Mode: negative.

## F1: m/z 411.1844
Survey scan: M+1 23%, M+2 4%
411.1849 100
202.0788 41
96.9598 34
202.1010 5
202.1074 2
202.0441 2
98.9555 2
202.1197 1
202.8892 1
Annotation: Candidate ion formulas, none certain: C21H31O6S-, score 0.34. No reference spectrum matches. Observed at 26.4 min. Collision energy 25.

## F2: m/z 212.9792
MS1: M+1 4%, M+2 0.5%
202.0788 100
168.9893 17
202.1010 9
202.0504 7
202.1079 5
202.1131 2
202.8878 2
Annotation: Composition C4F7O2-; not identified further. Some main peaks are unassigned, so the spectrum may be mixed. Observed at 26.5 min. Collision energy 25.

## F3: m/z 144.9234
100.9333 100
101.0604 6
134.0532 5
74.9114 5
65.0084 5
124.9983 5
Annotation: Likely inorganic or metal-containing ion. This scan alone may not settle the call. Observed at 26.6 min. Collision energy 25.

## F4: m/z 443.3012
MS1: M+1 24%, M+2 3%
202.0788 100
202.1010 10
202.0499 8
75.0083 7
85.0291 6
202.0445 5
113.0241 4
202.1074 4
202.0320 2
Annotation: No confident formula. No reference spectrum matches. Observed at 27.1 min. Collision energy 25.

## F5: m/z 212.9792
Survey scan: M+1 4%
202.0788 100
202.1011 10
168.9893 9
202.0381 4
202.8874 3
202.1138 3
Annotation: Composition C4F7O2-; not identified further. Some main peaks are unassigned, so the spectrum may be mixed. Observed at 27.1 min. Collision energy 25.

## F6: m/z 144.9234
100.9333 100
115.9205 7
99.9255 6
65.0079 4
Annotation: Likely inorganic or metal-containing ion. Observed at 27.1 min. Collision energy 25.

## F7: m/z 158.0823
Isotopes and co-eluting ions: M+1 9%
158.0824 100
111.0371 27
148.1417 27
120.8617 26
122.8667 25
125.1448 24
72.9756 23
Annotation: Ion formula probably C7H12NO3-. Some main peaks are unassigned, so the spectrum may be mixed. Observed at 27.1 min. Collision energy 25.

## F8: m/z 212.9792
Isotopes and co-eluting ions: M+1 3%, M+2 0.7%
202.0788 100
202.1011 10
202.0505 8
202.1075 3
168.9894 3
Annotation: Composition C4F7O2-; not identified further. Some main peaks are unassigned, so the spectrum may be mixed. Observed at 27.9 min. Collision energy 25.

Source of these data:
Organism or sample type: Homo sapiens
Instrument: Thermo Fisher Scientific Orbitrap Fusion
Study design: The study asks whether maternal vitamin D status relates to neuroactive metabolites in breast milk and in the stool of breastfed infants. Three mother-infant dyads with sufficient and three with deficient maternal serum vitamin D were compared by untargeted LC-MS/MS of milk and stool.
Sample: clinical group: maternal vitamin D deficient (25-D <20 ng/mL); extract: methanol; material: infant stool; vitamin d status: Low; sample source: Infant Stool MS Ionization
Dataset: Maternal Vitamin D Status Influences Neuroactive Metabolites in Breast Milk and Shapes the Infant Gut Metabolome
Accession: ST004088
